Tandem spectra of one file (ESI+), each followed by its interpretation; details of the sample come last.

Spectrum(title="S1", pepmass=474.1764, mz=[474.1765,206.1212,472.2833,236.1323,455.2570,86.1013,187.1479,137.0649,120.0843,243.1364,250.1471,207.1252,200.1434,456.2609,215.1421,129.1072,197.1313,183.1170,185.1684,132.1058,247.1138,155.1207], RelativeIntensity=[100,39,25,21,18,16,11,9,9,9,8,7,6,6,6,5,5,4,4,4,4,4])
Not annotated. Retention time: 3.5 min.

Spectrum(title="S2", pepmass=148.0795, mz=[106.0697,130.0692,148.0797,103.0589,105.0482,118.0685,91.0588,120.0846,94.0687,117.0606,107.0707,77.0438,104.0578,128.0534,131.0712,129.0569,95.0535,105.0743,93.0621,79.0599,97.0103,146.0624], RelativeIntensity=[100,79,55,38,17,15,13,11,11,9,8,7,7,6,6,5,5,4,4,4,3,3], ion=["C4H12NS+ (C2H2O lost)","C6H12NS+ (H2O lost)","C6H14NOS+ precursor","C5H11S+ (CH3NO lost)","","C5H12NS+ (CH2O lost)","C4H11S+ (C2H3NO lost)","C5H14NS+ (CO lost)","","","","","","","","","","C5H13S+ (HNCO lost)","","","",""])
C6H14NOS+; most likely C6H13NOS as [M+H]+. No structure assigned. This scan alone may not settle the call. Confidence 0.77. Retention time: 3.6 min.

Spectrum(title="S3", pepmass=287.1494, mz=[287.1493,215.1294,108.0490,156.0153,110.0745,92.0547,130.0684,120.0858,216.1320,123.0874,136.0781,131.0864,84.0847,159.1212,170.0671,133.1070,107.0524,175.1161,105.0760,243.1090,95.0906,91.0590], RelativeIntensity=[100,69,11,8,7,3,3,3,3,3,3,3,3,3,3,3,2,2,2,2,2,2], ion=["C12H24NaO6+ precursor","C11H19O4+ (CH5NaO2 lost)","","","","","","","","","","","","","","","","","","","",""])
C12H24NaO6+; most likely C12H24O6 as [M+Na]+. No structure assigned. Class: Carboxylic acids and derivatives. This scan alone may not settle the call. Confidence 0.84. Retention time: 3.6 min.
Possible structures for C12H24O6 [M+Na]+ (probability): 3-[2-[2-(2-propoxyethoxy)ethoxy]ethoxy]propanoic acid, CCCOCCOCCOCCOCCC(=O)O: 0.39 | none of these: 0.61

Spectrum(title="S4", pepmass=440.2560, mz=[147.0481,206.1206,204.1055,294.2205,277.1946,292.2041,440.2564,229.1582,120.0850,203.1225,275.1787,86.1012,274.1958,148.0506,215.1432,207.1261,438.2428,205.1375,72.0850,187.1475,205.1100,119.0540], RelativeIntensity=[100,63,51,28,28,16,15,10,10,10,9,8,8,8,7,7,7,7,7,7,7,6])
Composition C25H34N3O4+; not identified further. This scan alone may not settle the call. Some main peaks are unassigned, so the spectrum may be mixed. Retention time: 3.6 min.

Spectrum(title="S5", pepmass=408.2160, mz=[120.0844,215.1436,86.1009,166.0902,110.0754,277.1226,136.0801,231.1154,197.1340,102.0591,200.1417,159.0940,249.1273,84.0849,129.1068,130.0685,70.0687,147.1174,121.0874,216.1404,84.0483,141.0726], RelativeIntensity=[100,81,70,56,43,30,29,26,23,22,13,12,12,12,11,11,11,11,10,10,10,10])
Composition C20H30N3O6+; not identified further. This scan alone may not settle the call. Some main peaks are unassigned, so the spectrum may be mixed. Retention time: 3.6 min.

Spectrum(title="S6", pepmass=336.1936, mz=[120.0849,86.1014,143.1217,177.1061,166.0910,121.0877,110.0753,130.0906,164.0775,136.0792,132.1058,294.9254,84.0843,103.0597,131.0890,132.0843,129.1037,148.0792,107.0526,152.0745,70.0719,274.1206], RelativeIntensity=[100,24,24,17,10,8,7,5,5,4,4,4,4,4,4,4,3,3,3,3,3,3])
Composition C17H26N3O4+; not identified further. Some main peaks are unassigned, so the spectrum may be mixed. Retention time: 3.6 min.

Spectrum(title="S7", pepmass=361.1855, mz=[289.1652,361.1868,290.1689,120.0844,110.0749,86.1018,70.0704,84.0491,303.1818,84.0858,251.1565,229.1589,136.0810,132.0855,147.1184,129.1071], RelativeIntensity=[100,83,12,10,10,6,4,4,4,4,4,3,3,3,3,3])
Tentative composition C13H25N6O6+. The call may need more than this one scan. Confidence 0.60. Retention time: 3.6 min.

Spectrum(title="S8", pepmass=639.3245, mz=[263.1420,236.1157,313.1784,331.1891,349.1994,295.1674,377.1940,323.1626,265.1576,341.1734,116.0746,293.1529,120.0846,215.1434,218.1060,187.1480,279.1360,264.1459,359.1845,470.2295,440.2191,237.1205], RelativeIntensity=[100,77,54,40,39,37,32,30,29,28,27,25,25,24,22,21,19,18,17,14,14,14], ion=["C17H17N3+•","","C15H25N2O5+","C15H27N2O6+","C15H29N2O7+","C15H23N2O4+","C16H29N2O8+","C16H23N2O5+","C14H21N2O3+","C16H25N2O6+","","C15H21N2O4+","","C15H19O+","C12H14N2O2+•","","C14H19N2O4+","","C16H27N2O7+","C22H34N2O9+•","C21H32N2O8+•",""])
Tentative composition C30H47N4O11+. Confidence 0.64. Retention time: 3.6 min.
Possible structures for C30H46N4O11 [M+H]+ (probability): CC(C)CC(NC(=O)C(NCC(=O)C(O)C(O)C(O)CO)C(C)O)C(=O)NC(Cc1ccccc1)C(=O)N1CCCC1C(=O)O (in silico): 0.14 | none of these: 0.86

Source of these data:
Source: Mus musculus
Instrument: impact
Study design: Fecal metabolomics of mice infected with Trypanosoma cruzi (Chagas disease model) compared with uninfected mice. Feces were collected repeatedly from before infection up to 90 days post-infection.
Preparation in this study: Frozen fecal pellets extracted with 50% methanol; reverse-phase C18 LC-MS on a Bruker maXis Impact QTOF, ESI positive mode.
Latitude and longitude as deposited: 32.84 N, 117.26 W
Time: day 21 post-infection
Method: LC-MS C18 positive ESI, maXis Impact
Infection phase: post
Health: Chagas disease (infected)
Extract: 50% methanol
Treatment: Trypanosoma cruzi infection (CL+Luc)
Material: feces
Keywords: Chagas, fecal, Trypanosoma cruzi
